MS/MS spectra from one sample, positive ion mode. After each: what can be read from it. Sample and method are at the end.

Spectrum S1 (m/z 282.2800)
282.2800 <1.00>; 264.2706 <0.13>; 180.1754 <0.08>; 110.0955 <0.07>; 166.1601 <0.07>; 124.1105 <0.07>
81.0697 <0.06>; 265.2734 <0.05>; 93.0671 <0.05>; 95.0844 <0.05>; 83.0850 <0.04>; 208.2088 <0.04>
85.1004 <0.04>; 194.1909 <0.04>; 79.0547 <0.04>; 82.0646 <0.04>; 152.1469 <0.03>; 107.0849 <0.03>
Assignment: Ion formula C18H36NO+; adduct and structure open. This scan alone may not settle the call. Observed at 443 s.

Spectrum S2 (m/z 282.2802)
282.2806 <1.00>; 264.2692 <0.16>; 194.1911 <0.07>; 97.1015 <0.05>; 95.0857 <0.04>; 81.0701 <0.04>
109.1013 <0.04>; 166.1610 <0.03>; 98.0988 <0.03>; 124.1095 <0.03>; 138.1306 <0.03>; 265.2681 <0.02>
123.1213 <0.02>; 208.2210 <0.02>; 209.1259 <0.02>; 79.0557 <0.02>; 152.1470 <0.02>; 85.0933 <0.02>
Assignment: Losses from the precursor: H2O to 264.2692. Fragments with one fitting formula: 109.1013 C8H13+, 97.1015 C7H13+, 95.0857 C7H11+, 81.0701 C6H9+. Observed at 444 s.

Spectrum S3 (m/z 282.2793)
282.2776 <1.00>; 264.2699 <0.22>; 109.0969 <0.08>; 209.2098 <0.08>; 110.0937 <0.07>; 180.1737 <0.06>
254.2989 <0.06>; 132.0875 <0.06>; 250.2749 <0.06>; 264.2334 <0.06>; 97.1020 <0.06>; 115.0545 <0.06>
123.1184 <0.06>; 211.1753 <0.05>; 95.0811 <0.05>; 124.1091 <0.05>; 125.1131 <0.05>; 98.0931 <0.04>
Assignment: Ion formula C18H36NO+; adduct and structure open. Observed at 445 s.

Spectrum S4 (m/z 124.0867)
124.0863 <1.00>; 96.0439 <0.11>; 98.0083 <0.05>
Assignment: Ion formula probably C6H10N3+. This scan alone may not settle the call. Observed at 447 s.

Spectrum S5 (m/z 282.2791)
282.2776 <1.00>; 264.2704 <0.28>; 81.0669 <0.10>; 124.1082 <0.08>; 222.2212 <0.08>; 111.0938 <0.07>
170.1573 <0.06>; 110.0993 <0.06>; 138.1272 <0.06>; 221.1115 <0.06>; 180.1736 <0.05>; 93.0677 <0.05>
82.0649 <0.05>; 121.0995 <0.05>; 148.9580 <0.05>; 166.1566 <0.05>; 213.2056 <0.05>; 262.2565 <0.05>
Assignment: Ion formula C18H36NO+; adduct and structure open. Observed at 447 s.

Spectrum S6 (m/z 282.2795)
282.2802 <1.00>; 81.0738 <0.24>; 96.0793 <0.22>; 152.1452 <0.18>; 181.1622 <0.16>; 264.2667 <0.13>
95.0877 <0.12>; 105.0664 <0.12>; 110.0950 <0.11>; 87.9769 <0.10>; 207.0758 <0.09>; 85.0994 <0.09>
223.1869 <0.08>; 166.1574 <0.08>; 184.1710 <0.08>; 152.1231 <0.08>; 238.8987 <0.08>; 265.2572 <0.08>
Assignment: Ion formula probably C18H36NO+. Observed at 449 s.

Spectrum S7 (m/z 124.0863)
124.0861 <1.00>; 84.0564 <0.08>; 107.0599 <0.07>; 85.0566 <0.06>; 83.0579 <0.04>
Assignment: Ion formula C6H10N3+; adduct and structure open. This scan alone may not settle the call. Observed at 453 s.

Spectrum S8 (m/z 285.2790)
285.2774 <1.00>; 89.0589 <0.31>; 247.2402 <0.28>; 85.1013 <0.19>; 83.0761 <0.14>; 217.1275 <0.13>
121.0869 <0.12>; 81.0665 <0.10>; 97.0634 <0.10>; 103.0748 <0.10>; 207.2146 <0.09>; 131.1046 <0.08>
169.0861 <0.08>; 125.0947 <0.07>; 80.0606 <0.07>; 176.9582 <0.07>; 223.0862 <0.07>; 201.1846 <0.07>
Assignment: Tentatively the lipid FA 18:0 (C18H36O2, [M+H]+). Observed at 454 s.

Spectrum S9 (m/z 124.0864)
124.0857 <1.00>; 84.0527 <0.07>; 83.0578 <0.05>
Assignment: Ion formula C6H10N3+; adduct and structure open. This scan alone may not settle the call. Observed at 458 s.

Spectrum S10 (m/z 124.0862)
124.0856 <1.00> (C6H10N3+ (precursor)); 83.0604 <0.07> (C4H7N2+ loss of C2H3N); 106.0709 <0.06>
Assignment: Ion formula C6H10N3+; adduct and structure open. This scan alone may not settle the call. Observed at 459 s.

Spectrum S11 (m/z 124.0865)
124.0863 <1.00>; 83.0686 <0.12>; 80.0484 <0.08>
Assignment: Ion formula probably C6H10N3+. This scan alone may not settle the call. Observed at 466 s.

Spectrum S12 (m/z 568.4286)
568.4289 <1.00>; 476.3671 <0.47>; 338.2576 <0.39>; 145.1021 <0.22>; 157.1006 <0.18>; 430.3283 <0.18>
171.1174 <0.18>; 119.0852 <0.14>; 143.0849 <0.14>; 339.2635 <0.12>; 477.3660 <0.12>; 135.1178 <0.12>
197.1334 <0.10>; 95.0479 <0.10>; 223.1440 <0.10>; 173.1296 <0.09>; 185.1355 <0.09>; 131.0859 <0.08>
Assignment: Losses from the precursor: C3H9NO2 to 477.3660. Fragments with one fitting formula: 157.1006 C12H13+, 143.0849 C11H11+, 131.0859 C10H11+, 119.0852 C9H11+. Observed at 468 s.

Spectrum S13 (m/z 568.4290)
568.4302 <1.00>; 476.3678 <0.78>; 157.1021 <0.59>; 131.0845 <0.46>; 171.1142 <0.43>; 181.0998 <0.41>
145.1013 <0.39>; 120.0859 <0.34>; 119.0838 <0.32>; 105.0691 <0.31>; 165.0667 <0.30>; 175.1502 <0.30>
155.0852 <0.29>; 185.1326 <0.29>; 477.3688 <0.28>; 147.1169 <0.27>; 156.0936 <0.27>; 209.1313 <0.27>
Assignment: Fragments with one fitting formula: 155.0852 C12H11+, 147.1169 C11H15+, 145.1013 C11H13+, 131.0845 C10H11+, 105.0691 C8H9+. Observed at 469 s.

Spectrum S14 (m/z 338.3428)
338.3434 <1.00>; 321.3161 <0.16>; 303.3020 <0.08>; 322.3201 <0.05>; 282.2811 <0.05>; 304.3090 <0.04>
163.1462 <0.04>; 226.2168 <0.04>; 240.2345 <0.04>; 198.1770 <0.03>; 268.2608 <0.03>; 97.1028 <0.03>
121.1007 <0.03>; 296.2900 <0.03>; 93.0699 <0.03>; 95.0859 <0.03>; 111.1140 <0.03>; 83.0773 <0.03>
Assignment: Losses from the precursor: NH3 to 321.3161, C4H8 to 282.2811. Candidate ion formulas, none certain: C22H44NO+ 0.70. If right, neutral C22H43NO, [M+H]+. Assuming C22H44NO+: fragments: 321.3161 C22H41O+, 303.3020 C22H39+, 268.2608 C17H34NO+, 226.2168 C14H28NO+, 121.1007 C9H13+, 95.0859 C7H11+, 93.0699 C7H9+. Observed at 471 s.

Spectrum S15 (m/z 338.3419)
338.3416 <1.00> (C22H44NO+ (precursor)); 321.3159 <0.36> (C22H41O+ loss of NH3); 303.3043 <0.15> (C22H39+ loss of H2O + NH3); 156.1376 <0.09> (C9H18NO+); 212.2027 <0.07>; 268.2648 <0.07>
322.3124 <0.07>; 83.0831 <0.05>; 81.0691 <0.05> (C6H9+); 109.0996 <0.04>; 135.1189 <0.04>; 304.3086 <0.04>
114.0948 <0.04>; 128.1070 <0.04> (C7H14NO+); 79.0537 <0.04> (C6H7+); 95.0824 <0.04>; 240.2328 <0.04> (C15H30NO+ loss of C7H14); 251.2419 <0.04>
Assignment: Tentatively the lipid FA 22:1 amide (C22H43NO, [M+H]+). Observed at 472 s.

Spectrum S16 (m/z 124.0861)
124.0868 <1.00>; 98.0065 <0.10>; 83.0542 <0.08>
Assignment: Ion formula C6H10N3+; adduct and structure open. This scan alone may not settle the call. Observed at 474 s.

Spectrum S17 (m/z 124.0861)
124.0867 <1.00> (C6H10N3+ (precursor)); 83.0601 <0.08> (C4H7N2+ loss of C2H3N); 98.9481 <0.06>
Assignment: Ion formula C6H10N3+; adduct and structure open. This scan alone may not settle the call. Observed at 488 s.

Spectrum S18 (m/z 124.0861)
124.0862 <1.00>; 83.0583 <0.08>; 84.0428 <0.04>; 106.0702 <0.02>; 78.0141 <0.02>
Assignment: Ion formula probably C6H10N3+. This scan alone may not settle the call. Observed at 488 s.

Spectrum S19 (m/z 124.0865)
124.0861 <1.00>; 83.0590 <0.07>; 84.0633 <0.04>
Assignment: Ion formula C6H10N3+; adduct and structure open. This scan alone may not settle the call. Observed at 490 s.

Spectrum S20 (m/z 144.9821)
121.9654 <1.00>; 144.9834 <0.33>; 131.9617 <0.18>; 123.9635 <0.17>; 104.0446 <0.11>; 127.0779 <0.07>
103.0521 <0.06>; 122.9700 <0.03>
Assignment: Likely inorganic or metal-containing ion. Observed at 498 s.

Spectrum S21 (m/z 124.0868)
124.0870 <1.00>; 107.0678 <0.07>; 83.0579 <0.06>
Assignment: Ion formula C6H10N3+; adduct and structure open. This scan alone may not settle the call. Observed at 499 s.

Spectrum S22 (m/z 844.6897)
682.6336 <1.00> (C42H84NO5+); 683.6410 <0.52>; 664.6263 <0.30>; 262.2513 <0.23> (C18H32N+); 280.2638 <0.21> (C18H34NO+); 665.6210 <0.18> (C46H81O2+)
299.2676 <0.09>; 684.6333 <0.09>; 298.2709 <0.08>; 646.6154 <0.07>; 683.5695 <0.06>; 281.2658 <0.05>
119.0850 <0.05> (C9H11+); 842.2531 <0.04>; 384.3893 <0.04>; 685.6341 <0.03>; 245.2240 <0.03>; 647.6144 <0.03>
Assignment: Ion C48H94NO10+, likely [M+H]+ of C48H93NO10; structure open. This scan alone may not settle the call. Observed at 501 s.

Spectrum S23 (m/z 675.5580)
357.2773 <1.00> (C24H37O2+); 358.2886 <0.19>; 149.1339 <0.13>; 247.1702 <0.12>; 221.1547 <0.10>; 229.1587 <0.10> (C16H21O+)
283.2595 <0.10>; 133.1057 <0.08>; 119.0834 <0.08>; 150.1337 <0.08>; 187.1467 <0.08> (C14H19+); 135.1175 <0.08>
147.1148 <0.07>; 193.1180 <0.07>; 339.2611 <0.07>; 289.2056 <0.07>; 261.1892 <0.07>; 107.0861 <0.06> (C8H11+)
Assignment: Ion C42H75O6+, likely [M+H]+ of C42H74O6; structure open. This scan alone may not settle the call. Observed at 501 s.
Ranked candidates for C42H74O6 [M+H]+: CCCCCCC(O)CCCCCCCCCCC(=O)OC1CCC2(C)C(CCC3C2CC(O)C2(C)C(C(C)CCC(=O)O)CCC32)C1 (in silico): 0.07; CCCCCCC(O)CCCCCCCCCCC(=O)OC1CCC2(C)C(C1)CC(O)C1C2CCC2(C)C(C(C)CCC(=O)O)CCC12 (in silico): 0.05; not listed: 0.88

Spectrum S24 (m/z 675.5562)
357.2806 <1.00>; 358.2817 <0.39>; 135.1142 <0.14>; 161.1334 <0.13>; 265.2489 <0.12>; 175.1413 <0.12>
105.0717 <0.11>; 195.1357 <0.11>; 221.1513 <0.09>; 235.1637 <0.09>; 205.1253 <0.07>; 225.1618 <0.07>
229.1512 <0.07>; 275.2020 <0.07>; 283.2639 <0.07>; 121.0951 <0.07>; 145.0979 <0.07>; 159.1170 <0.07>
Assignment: Ion formula probably C42H75O6+. This scan alone may not settle the call. Observed at 502 s.

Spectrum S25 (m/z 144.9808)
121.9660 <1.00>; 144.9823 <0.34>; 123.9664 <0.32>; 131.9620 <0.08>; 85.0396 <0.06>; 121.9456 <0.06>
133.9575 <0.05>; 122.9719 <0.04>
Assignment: Likely inorganic or metal-containing ion. Observed at 503 s.

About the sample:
Organism or sample type: Homo sapiens
Mass spectrometer: maXis
Method: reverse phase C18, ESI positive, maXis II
Clinical group: healthy
Extract: methanol-water (1:1)
Material: feces
Study: twin study
